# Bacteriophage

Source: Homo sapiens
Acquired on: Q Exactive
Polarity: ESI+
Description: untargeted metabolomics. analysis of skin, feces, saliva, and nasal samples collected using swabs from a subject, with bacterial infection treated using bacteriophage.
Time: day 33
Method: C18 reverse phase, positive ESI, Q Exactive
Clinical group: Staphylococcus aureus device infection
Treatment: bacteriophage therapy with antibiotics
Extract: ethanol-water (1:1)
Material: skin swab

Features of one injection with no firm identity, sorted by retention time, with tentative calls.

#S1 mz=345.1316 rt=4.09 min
81.070	35	C6H9+
93.070	26	C7H9+
95.086	52	C7H11+
99.080	26	C6H11O+
105.070	27	C8H9+
109.065	31	C7H9O+
121.101	38	C9H13+
133.101	47	C10H13+
135.080	25	C9H11O+
145.101	38	C11H13+
147.117	27	C11H15+ (loss of C6H7NaO6)
159.116	23	C12H15+ (loss of C5H7NaO6)
198.186	31
201.165	28
226.218	33
313.109	23
327.232	27
345.131	999	C17H22NaO6+ precursor
Assignment: Ion formula probably C17H22NaO6+. Another ion of the same compound would help confirm this. Confidence 0.89.

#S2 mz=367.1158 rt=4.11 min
71.049	19	C4H7O+
81.070	31	C6H9+
93.070	26	C7H9+
95.049	24	C6H7O+
95.086	25	C7H11+
99.044	50	C5H7O2+
99.081	19	C6H11O+
107.086	28	C8H11+
109.101	21	C8H13+
119.086	21	C9H11+
127.112	23	C8H15O+
143.071	30	C7H11O3+
149.096	22	C10H13O+
229.075	130
247.086	51
275.202	26
349.201	36
367.116	999	C19H20NaO6+ precursor
Assignment: Ion formula probably C19H20NaO6+. This scan alone may not settle the call. Confidence 0.74.

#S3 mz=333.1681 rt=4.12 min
71.050	43	C4H7O+
81.070	49	C6H9+
85.065	43	C5H9O+
93.070	52	C7H9+
95.086	58	C7H11+
99.044	105	C5H7O2+
107.086	52	C8H11+
109.065	47	C7H9O+
119.086	68	C9H11+
121.065	39	C8H9O+
131.086	40	C10H11+
133.101	37	C10H13+
145.101	55	C11H13+ (loss of C6H13NaO5)
149.096	37	C10H13O+ (loss of C7H13NaO4)
167.070	38	C9H11O3+ (loss of C8H15NaO2)
189.128	57	C13H17O+ (loss of C4H9NaO4)
315.195	92
333.168	999	C17H26NaO5+ precursor
Assignment: Ion formula probably C17H26NaO5+. This scan alone may not settle the call. Confidence 0.69.

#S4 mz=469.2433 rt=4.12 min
55.055	255	C4H7+
67.055	229	C5H7+
81.070	208	C6H9+
83.086	316	C6H11+
93.070	223	C7H9+
97.101	733	C7H13+
107.086	314	C8H11+
119.086	168	C9H11+
125.096	968	C8H13O+
133.101	527	C10H13+
151.112	176	C10H15O+
161.096	306	C11H13O+
179.106	214	C11H15O2+
189.092	200	C12H13O2+
189.112	516	C9H17O4+
225.112	278	C12H17O4+
227.128	208	C12H19O4+
469.243	999	C24H37O9+ precursor
Assignment: Ion formula probably C24H37O9+. Confidence 0.57.

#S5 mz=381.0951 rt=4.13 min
81.070	37
93.070	55	C7H9+
95.049	183	C6H7O+
109.101	32
117.070	52	C9H9+
121.065	39
123.080	35
125.096	39
127.112	45
131.086	53	C10H11+
143.086	34
145.101	33
157.101	47	C12H13+
163.112	34
191.107	34
201.128	75
233.079	999	C11H14NaO4+ (loss of C8H4O3)
381.095	817	C19H18NaO7+ precursor
Assignment: Ion C19H18NaO7+, likely [M+Na]+ of C19H18O7; structure open. This scan alone may not settle the call. Confidence 0.72.

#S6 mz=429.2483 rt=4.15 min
69.034	25
69.070	31
79.055	30
81.034	29
81.070	42	C6H9+
83.086	31
93.070	29
95.086	26
97.101	103	C7H13+
107.086	35
121.101	72	C9H13+
125.096	119	C8H13O+
133.065	999	C9H9O+
139.112	75	C9H15O+
189.112	58	C9H17O4+
203.128	54	C10H19O4+
241.144	29
429.248	76	C22H37O8+ precursor
Assignment: Ion C22H37O8+, likely [M+H]+ of C22H36O8; structure open. This scan alone may not settle the call. Confidence 0.74.

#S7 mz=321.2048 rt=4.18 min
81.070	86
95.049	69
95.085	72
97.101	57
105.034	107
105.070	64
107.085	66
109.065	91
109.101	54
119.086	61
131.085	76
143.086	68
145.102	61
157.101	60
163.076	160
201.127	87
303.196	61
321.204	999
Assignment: Low-mass fragments fit 157.101 C12H13+, 143.086 C11H11+, 119.086 C9H11+, 109.101 C8H13+, 109.065 C7H9O+, 107.085 C8H11+, 105.070 C8H9+, 97.101 C7H13+, 95.085 C7H11+, 95.049 C6H7O+, 81.070 C6H9+.

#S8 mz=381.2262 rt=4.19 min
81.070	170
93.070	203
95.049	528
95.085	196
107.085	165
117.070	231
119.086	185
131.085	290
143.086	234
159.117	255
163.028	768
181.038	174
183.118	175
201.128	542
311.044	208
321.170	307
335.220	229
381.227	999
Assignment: Mass differences fit CH2O2 to 335.220. Low-mass fragments fit 159.117 C12H15+, 143.086 C11H11+, 131.085 C10H11+, 119.086 C9H11+, 117.070 C9H9+, 107.085 C8H11+, 95.085 C7H11+, 95.049 C6H7O+, 93.070 C7H9+, 81.070 C6H9+.
